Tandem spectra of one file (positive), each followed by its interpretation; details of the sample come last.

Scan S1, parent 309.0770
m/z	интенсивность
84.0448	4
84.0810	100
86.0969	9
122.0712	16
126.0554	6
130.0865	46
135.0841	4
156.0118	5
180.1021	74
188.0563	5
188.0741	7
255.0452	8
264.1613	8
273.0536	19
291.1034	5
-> Small ions: 130.0865 C6H12NO2+, 126.0554 C6H8NO2+, 122.0712 C6H8N3+, 86.0969 C5H12N+, 84.0810 C5H10N+. Eluted at 0.6 min.

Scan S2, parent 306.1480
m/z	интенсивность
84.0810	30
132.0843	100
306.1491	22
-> Formula candidates: C12H24N3O4S+, score 0.75. If right, neutral C12H23N3O4S, [M+H]+. If C12H24N3O4S+: peaks explained: 132.0843 C6H14NS+, 84.0810 C5H10N+. Eluted at 0.6 min.

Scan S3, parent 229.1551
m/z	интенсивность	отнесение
84.0446	2	C4H6NO+ (loss of C7H15NO2)
84.0811	9	C5H10N+ (loss of C6H11NO3)
86.0965	7	C5H12N+ (loss of C6H9NO3)
101.0709	3	C4H9N2O+ (loss of C7H12O2)
113.0345	1	C4H5N2O2+ (loss of C7H16O)
114.0550	2	C5H8NO2+ (loss of C6H13NO)
124.0393	2	C6H6NO2+ (loss of C5H15NO)
124.0759	2	C7H10NO+ (loss of C4H11NO2)
124.1118	2	C8H14N+ (loss of C3H7NO3)
129.1023	4	C6H13N2O+ (loss of C5H8O2)
130.0862	4	C6H12NO2+ (loss of C5H9NO)
133.0760	2	C8H9N2+ (loss of C3H12O3)
142.0866	10	C7H12NO2+ (loss of C4H9NO)
142.1229	1	C8H16NO+ (loss of C3H5NO2)
145.0760	1	C9H9N2+ (loss of C2H12O3)
147.0916	3	C9H11N2+ (loss of C2H10O3)
147.1130	2	C6H15N2O2+ (loss of C5H6O)
149.0707	1	C8H9N2O+ (loss of C3H12O2)
151.0866	4	C8H11N2O+ (loss of C3H10O2)
151.1225	2	C9H15N2+ (loss of C2H6O3)
163.0865	5	C9H11N2O+ (loss of C2H10O2)
165.1033	1	C9H13N2O+ (loss of C2H8O2)
166.0495	2
168.1022	3	C9H14NO2+ (loss of C2H7NO)
169.1323	1
175.0866	5
181.0966	3	C9H13N2O2+ (loss of C2H8O)
181.1339	1	C10H17N2O+ (loss of CH4O2)
183.1132	3	C9H15N2O2+ (loss of C2H6O)
185.0645	2
187.1447	11	C9H19N2O2+ (loss of C2H2O)
193.0977	14
197.0918	1
211.1083	17
211.1429	3
229.1547	100	precursor
-> The ion is C11H21N2O3+. Eluted at 0.7 min.

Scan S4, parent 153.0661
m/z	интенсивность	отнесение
92.0496	3	C6H6N+ (loss of CH3NO2)
102.0224	1
108.0444	1	C6H6NO+ (loss of CH3NO)
110.0351	2
110.0601	2	C6H8NO+ (loss of HNCO)
112.0064	1
122.0237	1	C6H4NO2+ (loss of CH5N)
126.0552	2	C6H8NO2+ (loss of HCN)
128.0458	1
130.0165	2
135.0554	1	C7H7N2O+ (loss of H2O)
136.0144	5
136.0395	5	C7H6NO2+ (loss of NH3)
153.0661	100	precursor
-> Likely N1-Methyl-2-pyridone-5-carboxamide, Cn1cc(C(N)=O)ccc1=O (C7H8N2O2, [M+H]+). Eluted at 0.8 min.
Structure candidates for C7H8N2O2 [M+H]+, most likely first: 0.88 N1-Methyl-2-pyridone-5-carboxamide, Cn1cc(C(N)=O)ccc1=O; 0.05 N1-Methyl-4-pyridone-3-carboxamide, Cn1ccc(=O)c(C(N)=O)c1; 0.07 none of these

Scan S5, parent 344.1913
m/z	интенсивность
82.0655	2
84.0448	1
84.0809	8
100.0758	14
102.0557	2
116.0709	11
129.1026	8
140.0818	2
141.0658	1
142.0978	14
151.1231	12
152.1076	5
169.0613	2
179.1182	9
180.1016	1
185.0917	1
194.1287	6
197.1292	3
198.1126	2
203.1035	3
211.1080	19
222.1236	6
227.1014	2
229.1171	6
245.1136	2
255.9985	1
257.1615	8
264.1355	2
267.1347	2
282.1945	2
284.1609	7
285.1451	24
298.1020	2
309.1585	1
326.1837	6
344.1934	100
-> Small ions: 152.1076 C9H14NO+, 151.1231 C9H15N2+, 142.0978 C6H12N3O+, 141.0658 C6H9N2O2+, 140.0818 C6H10N3O+, 129.1026 C6H13N2O+, 116.0709 C5H10NO2+, 100.0758 C5H10NO+, 84.0809 C5H10N+, 84.0448 C4H6NO+, 82.0655 C5H8N+. Eluted at 0.8 min.

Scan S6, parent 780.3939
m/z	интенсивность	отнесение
84.0807	13	C5H10N+
86.0965	12	C5H12N+
98.0604	11	C5H8NO+
102.0551	8	C4H8NO2+
108.9208	6
110.0714	100	C5H8N3+
120.0810	17	C8H10N+
126.0552	17	C6H8NO2+
129.1027	8	C6H13N2O+
156.0775	11	C6H10N3O2+
166.0607	11	C7H8N3O2+
209.0923	30	C10H13N2O3+
225.0988	30	C9H13N4O3+
227.1029	41	C10H15N2O4+
235.1195	32	C11H15N4O2+
243.1091	44	C9H15N4O4+
249.1236	7	C13H17N2O3+
253.0938	14	C10H13N4O4+
298.1769	9
326.1706	14	C15H24N3O5+
332.1707	9	C15H26NO7+
340.1630	18
379.3642	7
392.2936	7
437.2143	80
545.1024	7
780.3920	45	precursor
-> Tentative composition C34H54N9O12+. Eluted at 2.0 min.
Structure candidates for C34H53N9O12 [M+H]+, most likely first: 0.16 CC(=O)NC(C(=O)NC(C(=O)NC(C(=O)N1CCCC1C(=O)N1CCCC1C(=O)NC(Cc1cnc[nH]1)C(=O)NC(CO)C(=O)O)C(C)C)C(C)O)C(C)O (in silico); 0.84 none of these

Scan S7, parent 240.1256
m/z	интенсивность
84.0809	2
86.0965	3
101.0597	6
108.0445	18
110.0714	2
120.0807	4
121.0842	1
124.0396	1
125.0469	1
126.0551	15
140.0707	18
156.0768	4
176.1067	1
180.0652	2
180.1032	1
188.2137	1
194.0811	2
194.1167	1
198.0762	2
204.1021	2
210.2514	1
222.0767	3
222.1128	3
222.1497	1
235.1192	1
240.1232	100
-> Small ions: 120.0807 C8H10N+, 110.0714 C5H8N3+, 86.0965 C5H12N+, 84.0809 C5H10N+. Eluted at 2.1 min.

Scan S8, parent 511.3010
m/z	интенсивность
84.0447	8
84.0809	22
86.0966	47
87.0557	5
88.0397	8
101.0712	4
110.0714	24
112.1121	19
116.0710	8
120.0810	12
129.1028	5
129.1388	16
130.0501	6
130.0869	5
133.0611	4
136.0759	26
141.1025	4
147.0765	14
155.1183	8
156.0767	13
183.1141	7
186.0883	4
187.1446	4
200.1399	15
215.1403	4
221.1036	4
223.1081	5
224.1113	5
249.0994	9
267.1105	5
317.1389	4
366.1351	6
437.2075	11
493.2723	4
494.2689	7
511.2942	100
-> Small ions: 156.0767 C6H10N3O2+, 155.1183 C8H15N2O+, 147.0765 C5H11N2O3+, 141.1025 C7H13N2O+, 136.0759 C8H10NO+, 130.0869 C6H12NO2+, 130.0501 C5H8NO3+, 129.1388 C7H17N2+, 129.1028 C6H13N2O+, 120.0810 C8H10N+, 116.0710 C5H10NO2+, 112.1121 C7H14N+, 110.0714 C5H8N3+, 101.0712 C4H9N2O+, 88.0397 C3H6NO2+, 87.0557 C3H7N2O+, 86.0966 C5H12N+, 84.0809 C5H10N+, 84.0447 C4H6NO+. Eluted at 2.1 min.

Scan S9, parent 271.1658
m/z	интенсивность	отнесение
79.0544	2	C6H7+ (loss of C7H16N2O4)
81.0702	1	C6H9+ (loss of C7H14N2O4)
84.0809	5	C5H10N+ (loss of C8H13NO4)
86.0965	3	C5H12N+ (loss of C8H11NO4)
93.0699	2	C7H9+ (loss of C6H14N2O4)
94.0652	2	C6H8N+ (loss of C7H15NO4)
95.0857	2	C7H11+ (loss of C6H12N2O4)
98.0963	2	C6H12N+ (loss of C7H11NO4)
99.0442	1	C5H7O2+ (loss of C8H16N2O2)
105.0698	2	C8H9+ (loss of C5H14N2O4)
107.0493	16	C7H7O+ (loss of C6H16N2O3)
107.0857	2	C8H11+ (loss of C5H12N2O4)
112.1122	10	C7H14N+ (loss of C6H9NO4)
120.0811	4	C8H10N+ (loss of C5H13NO4)
126.0913	2	C7H12NO+ (loss of C6H11NO3)
129.1385	5	C7H17N2+ (loss of C6H6O4)
136.0761	5	C8H10NO+ (loss of C5H13NO3)
144.1018	3	C7H14NO2+ (loss of C6H9NO2)
149.0965	1	C10H13O+ (loss of C3H10N2O3)
150.0678	4	C9H10O2+•
154.0865	4	C8H12NO2+ (loss of C5H11NO2)
155.1180	6	C8H15N2O+ (loss of C5H8O3)
157.0612	2	C6H9N2O3+ (loss of C7H14O)
163.0749	4	C10H11O2+ (loss of C3H12N2O2)
165.0911	5	C10H13O2+ (loss of C3H10N2O2)
171.1140	2	C8H15N2O2+ (loss of C5H8O2)
191.0705	24
206.1177	3	C12H16NO2+ (loss of CH7NO2)
207.0646	1
212.1757	2
217.1221	2
225.1234	2	C11H17N2O3+ (loss of C2H6O)
229.2025	5
235.1317	4
253.1575	1
271.1655	100	precursor
-> Tentative composition C13H23N2O4+. This ion alone may not settle the call. Eluted at 2.1 min.

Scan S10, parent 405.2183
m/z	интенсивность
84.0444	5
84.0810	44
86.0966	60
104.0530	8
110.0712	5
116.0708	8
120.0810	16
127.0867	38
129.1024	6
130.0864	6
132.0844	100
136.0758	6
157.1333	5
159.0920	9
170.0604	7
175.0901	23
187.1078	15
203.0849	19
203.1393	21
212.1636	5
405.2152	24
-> Small ions: 159.0920 C10H11N2+, 136.0758 C8H10NO+, 130.0864 C6H12NO2+, 129.1024 C6H13N2O+, 127.0867 C6H11N2O+, 120.0810 C8H10N+, 116.0708 C5H10NO2+, 110.0712 C5H8N3+, 86.0966 C5H12N+, 84.0810 C5H10N+. Eluted at 2.1 min.

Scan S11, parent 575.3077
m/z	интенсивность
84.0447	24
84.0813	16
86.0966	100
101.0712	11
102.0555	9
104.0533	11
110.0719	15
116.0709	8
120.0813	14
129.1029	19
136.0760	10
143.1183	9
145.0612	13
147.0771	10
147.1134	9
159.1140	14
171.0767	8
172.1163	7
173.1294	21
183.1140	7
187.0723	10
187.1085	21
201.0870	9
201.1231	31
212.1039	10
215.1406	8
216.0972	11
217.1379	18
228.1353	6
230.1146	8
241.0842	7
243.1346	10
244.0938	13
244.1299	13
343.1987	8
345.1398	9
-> Small ions: 171.0767 C7H11N2O3+, 147.1134 C6H15N2O2+, 147.0771 C5H11N2O3+, 145.0612 C5H9N2O3+, 143.1183 C7H15N2O+, 136.0760 C8H10NO+, 129.1029 C6H13N2O+, 120.0813 C8H10N+, 116.0709 C5H10NO2+, 110.0719 C5H8N3+, 102.0555 C4H8NO2+, 101.0712 C4H9N2O+, 86.0966 C5H12N+, 84.0813 C5H10N+, 84.0447 C4H6NO+. Eluted at 2.1 min.

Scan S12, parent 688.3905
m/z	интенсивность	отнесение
84.0447	10	C4H6NO+
86.0966	100	C5H12N+
101.0711	6	C4H9N2O+
131.1181	32	C6H15N2O+
132.1022	5	C6H14NO2+
136.0755	4	C8H10NO+
157.1343	4	C8H17N2O+
159.1130	8	C7H15N2O2+
181.0611	5	C8H9N2O3+
199.0707	10
208.0975	5	C11H14NO3+
225.1237	20	C11H17N2O3+
231.1714	4	C11H23N2O3+
240.0972	5
241.0820	6	C10H13N2O5+
242.1503	47	C11H20N3O3+
258.1087	9	C10H16N3O5+
298.1404	14	C13H20N3O5+
316.1522	4	C14H18N7O2+
327.1298	9
371.1937	15	C16H27N4O6+
440.2145	5
458.2262	5	C19H32N5O8+
529.2968	4
539.2847	13
557.2917	10
-> Ion C30H54N7O11+, likely [M+H]+ of C30H53N7O11; structure open. Eluted at 2.2 min.

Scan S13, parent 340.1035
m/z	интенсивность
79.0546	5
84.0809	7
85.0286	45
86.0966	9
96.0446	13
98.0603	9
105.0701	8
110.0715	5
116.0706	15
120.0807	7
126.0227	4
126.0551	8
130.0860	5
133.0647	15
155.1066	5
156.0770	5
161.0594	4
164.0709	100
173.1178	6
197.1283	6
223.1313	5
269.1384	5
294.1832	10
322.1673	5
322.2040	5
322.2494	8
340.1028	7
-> Formula candidates: C15H18NO8+, score 0.75; C16H22NO3S2+, score 0.08. If C15H18NO8+: fragment formulas: 164.0709 C9H10NO2+, 161.0594 C10H9O2+, 155.1066 C9H15O2+, 133.0647 C9H9O+, 105.0701 C8H9+, 85.0286 C4H5O2+, 79.0546 C6H7+. Losses from the precursor: C6H8O6 to 164.0709. Eluted at 2.2 min.

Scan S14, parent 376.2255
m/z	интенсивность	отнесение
84.0811	4	C5H10N+
86.0966	100	C5H12N+
116.0708	99	C5H10NO2+
120.0810	76	C8H10N+
199.1807	8	C11H23N2O+ (loss of C9H7NO3)
233.1653	71	C14H21N2O+ (loss of C6H9NO3)
261.1604	26	C15H21N2O2+ (loss of C5H9NO2)
263.1396	14	C14H19N2O3+ (loss of C6H11NO)
-> Tentatively Leu-Phe-Pro, CC(C)CC(N)C(=O)NC(Cc1ccccc1)C(=O)N1CCCC1C(=O)O or a related isomer (C20H29N3O4, [M+H]+). Eluted at 2.2 min.
Structure candidates for C20H29N3O4 [M+H]+, most likely first: 0.25 Leu-Phe-Pro, CC(C)CC(N)C(=O)NC(Cc1ccccc1)C(=O)N1CCCC1C(=O)O; 0.09 Ile-Phe-Pro, CCC(C)C(N)C(=O)NC(Cc1ccccc1)C(=O)N1CCCC1C(=O)O; 0.04 Phe-Leu-Pro, CC(C)CC(NC(=O)C(N)Cc1ccccc1)C(=O)N1CCCC1C(=O)O; 0.04 Phe-Ile-Pro, CCC(C)C(NC(=O)C(N)Cc1ccccc1)C(=O)N1CCCC1C(=O)O; 0.58 none of these

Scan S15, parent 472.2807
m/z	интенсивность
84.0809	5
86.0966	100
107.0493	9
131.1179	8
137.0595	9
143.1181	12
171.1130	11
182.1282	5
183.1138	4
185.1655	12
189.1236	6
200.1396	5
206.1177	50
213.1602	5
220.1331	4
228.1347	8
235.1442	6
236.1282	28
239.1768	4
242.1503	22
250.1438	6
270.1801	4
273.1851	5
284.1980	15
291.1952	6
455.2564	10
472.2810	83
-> Formula candidates: C26H38N3O5+, score 0.75. If right, neutral C26H37N3O5, [M+H]+. If C26H38N3O5+: fragments: 291.1952 C18H27O3+, 284.1980 C14H26N3O3+, 273.1851 C18H25O2+, 250.1438 C14H20NO3+, 242.1503 C11H20N3O3+, 236.1282 C13H18NO3+, 235.1442 C13H19N2O2+, 228.1347 C10H18N3O3+, 220.1331 C13H18NO2+, 213.1602 C11H21N2O2+, 206.1177 C12H16NO2+, 200.1396 C9H18N3O2+, 189.1236 C8H17N2O3+, 185.1655 C10H21N2O+, 183.1138 C9H15N2O2+, 182.1282 C9H16N3O+, 171.1130 C8H15N2O2+, 143.1181 C7H15N2O+, 137.0595 C8H9O2+, 131.1179 C6H15N2O+, 107.0493 C7H7O+, 86.0966 C5H12N+, 84.0809 C5H10N+. Eluted at 2.2 min.

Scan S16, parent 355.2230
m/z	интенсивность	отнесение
81.0703	9	C6H9+
82.0654	33	C5H8N+
84.0810	66	C5H10N+
85.0651	6	C5H9O+
86.0967	20	C5H12N+
95.0491	11	C6H7O+
95.0857	8	C7H11+
98.0603	7	C5H8NO+
99.0445	7	C5H7O2+
118.0657	9	C8H8N+
119.0853	9	C9H11+
125.0962	8	C8H13O+
130.0865	24	C6H12NO2+
153.0743	8
162.0549	55	C9H8NO2+ (loss of C9H23NO3)
187.9526	6
226.1199	8	C12H18O4+•
226.1424	7
249.1463	40
251.1259	7
255.0979	9	C11H15N2O5+ (loss of C7H16)
259.1088	8
277.1201	9
279.1577	12
282.1324	8
291.2078	28	C17H27N2O2+ (loss of CH2O2 + H2O)
295.2044	11
309.0910	11
309.2180	29	C17H29N2O3+ (loss of CH2O2)
319.1281	12
337.1672	9
337.2148	16
337.7004	7
355.2235	100	precursor
-> Tentative composition C18H31N2O5+. Eluted at 2.2 min.

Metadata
Source: Mus musculus
Acquired on: Q Exactive
Preparation in this study: Fecal extracts analysed by untargeted LC-MS/MS on a Q Exactive.
Treatment: BSH inactive (BSH-)
Medium: normal chow diet
Material: feces
Data set: BSH diet mouse fecal QE
Repository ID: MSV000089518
